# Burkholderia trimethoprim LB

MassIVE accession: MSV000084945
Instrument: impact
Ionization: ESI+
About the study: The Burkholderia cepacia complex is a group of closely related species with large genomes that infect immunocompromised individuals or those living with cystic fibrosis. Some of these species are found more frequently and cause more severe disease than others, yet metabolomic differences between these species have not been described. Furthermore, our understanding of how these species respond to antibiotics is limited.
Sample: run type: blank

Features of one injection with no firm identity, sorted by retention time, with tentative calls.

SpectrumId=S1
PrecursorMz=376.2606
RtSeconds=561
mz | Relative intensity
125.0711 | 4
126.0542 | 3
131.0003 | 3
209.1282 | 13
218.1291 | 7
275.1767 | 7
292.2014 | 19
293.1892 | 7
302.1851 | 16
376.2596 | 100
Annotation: Fragment formulas: 302.1851 C17H24N3O2+, 292.2014 C16H26N3O2+. Tentatively CC(C)(C)C(=O)Nc1cc(NC(=O)C(C)(C)C)cc(NC(=O)C(C)(C)C)c1 (C21H33N3O3, [M+H]+). Class: Benzene and substituted derivatives.
Chance of each structure for C21H33N3O3 [M+H]+: CC(C)(C)C(=O)Nc1cc(NC(=O)C(C)(C)C)cc(NC(=O)C(C)(C)C)c1: 0.69; not listed: 0.31

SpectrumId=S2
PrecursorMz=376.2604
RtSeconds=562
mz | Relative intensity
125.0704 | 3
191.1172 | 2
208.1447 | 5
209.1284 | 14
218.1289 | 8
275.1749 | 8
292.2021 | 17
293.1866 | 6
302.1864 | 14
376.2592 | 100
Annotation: Fragment formulas: 302.1864 C17H24N3O2+, 292.2021 C16H26N3O2+, 218.1289 C12H16N3O+, 209.1284 C11H17N2O2+. [M+H]+ of C21H33N3O3, probably CC(C)(C)C(=O)Nc1cc(NC(=O)C(C)(C)C)cc(NC(=O)C(C)(C)C)c1. Class: Benzene and substituted derivatives.
Chance of each structure for C21H33N3O3 [M+H]+: CC(C)(C)C(=O)Nc1cc(NC(=O)C(C)(C)C)cc(NC(=O)C(C)(C)C)c1: 0.70; not listed: 0.30

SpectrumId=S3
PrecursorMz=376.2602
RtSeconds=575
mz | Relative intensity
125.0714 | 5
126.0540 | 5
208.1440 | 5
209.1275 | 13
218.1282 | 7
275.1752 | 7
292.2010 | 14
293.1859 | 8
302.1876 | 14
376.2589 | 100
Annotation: Main product ions: 293.1859 C16H25N2O3+, 292.2010 C16H26N3O2+, 209.1275 C11H17N2O2+. [M+H]+ of C21H33N3O3, probably CC(C)(C)C(=O)Nc1cc(NC(=O)C(C)(C)C)cc(NC(=O)C(C)(C)C)c1. Class: Benzene and substituted derivatives.
Chance of each structure for C21H33N3O3 [M+H]+: CC(C)(C)C(=O)Nc1cc(NC(=O)C(C)(C)C)cc(NC(=O)C(C)(C)C)c1: 0.70; not listed: 0.30

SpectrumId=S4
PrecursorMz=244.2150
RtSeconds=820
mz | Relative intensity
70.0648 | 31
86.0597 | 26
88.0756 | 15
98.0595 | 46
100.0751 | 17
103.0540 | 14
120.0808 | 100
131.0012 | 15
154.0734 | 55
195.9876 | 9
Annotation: No confident formula. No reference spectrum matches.

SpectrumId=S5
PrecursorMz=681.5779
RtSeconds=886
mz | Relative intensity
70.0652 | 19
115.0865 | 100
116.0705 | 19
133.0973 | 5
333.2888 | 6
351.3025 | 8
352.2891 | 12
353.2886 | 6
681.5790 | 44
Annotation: Fragments: 116.0705 C5H10NO2+, 115.0865 C5H11N2O+, 70.0652 C4H8N+. [M+H]+ of C40H76N2O6; a weak lead is CCCCCCCCCCCCCC(CC(=O)NC(CCCN)C(=O)O)OC(=O)CC(O)CCCCCCCC1CC1CCCCCC or something close to it. Class: Carboxylic acids and derivatives.
Chance of each structure for C40H76N2O6 [M+H]+: CCCCCCCCCCCCCC(CC(=O)NC(CCCN)C(=O)O)OC(=O)C(O)CCCCCCCCC1CC1CCCCCC: 0.30; CCCCCCCCCCCCCC(CC(=O)NC(CCCN)C(=O)O)OC(=O)CC(O)CCCCCCCC1CC1CCCCCC: 0.30; not listed: 0.40

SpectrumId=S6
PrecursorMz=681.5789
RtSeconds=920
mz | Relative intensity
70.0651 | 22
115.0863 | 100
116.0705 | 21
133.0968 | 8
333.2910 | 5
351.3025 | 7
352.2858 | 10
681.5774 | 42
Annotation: Assigned ions: 116.0705 C5H10NO2+, 115.0863 C5H11N2O+, 70.0651 C4H8N+. [M+H]+ of C40H76N2O6; a weak lead is CCCCCCCCCCCCCC(CC(=O)NC(CCCN)C(=O)O)OC(=O)CC(O)CCCCCCCC1CC1CCCCCC or something close to it. Class: Carboxylic acids and derivatives.
Chance of each structure for C40H76N2O6 [M+H]+: CCCCCCCCCCCCCC(CC(=O)NC(CCCN)C(=O)O)OC(=O)C(O)CCCCCCCCC1CC1CCCCCC: 0.30; CCCCCCCCCCCCCC(CC(=O)NC(CCCN)C(=O)O)OC(=O)CC(O)CCCCCCCC1CC1CCCCCC: 0.30; not listed: 0.40

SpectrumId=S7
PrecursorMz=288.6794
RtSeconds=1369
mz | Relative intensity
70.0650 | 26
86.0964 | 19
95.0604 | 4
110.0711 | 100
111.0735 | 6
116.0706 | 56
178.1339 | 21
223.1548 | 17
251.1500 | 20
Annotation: Low-mass fragments fit 86.0964 C5H12N+, 70.0650 C4H8N+. Possible markers: 86.0964 (leucine or isoleucine immonium), 70.0650 (proline immonium). No confident formula. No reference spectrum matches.

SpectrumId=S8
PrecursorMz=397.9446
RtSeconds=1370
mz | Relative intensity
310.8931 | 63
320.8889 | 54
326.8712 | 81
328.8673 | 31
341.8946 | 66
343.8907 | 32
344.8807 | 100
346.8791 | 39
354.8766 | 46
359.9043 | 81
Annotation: Likely inorganic or metal-containing ion.
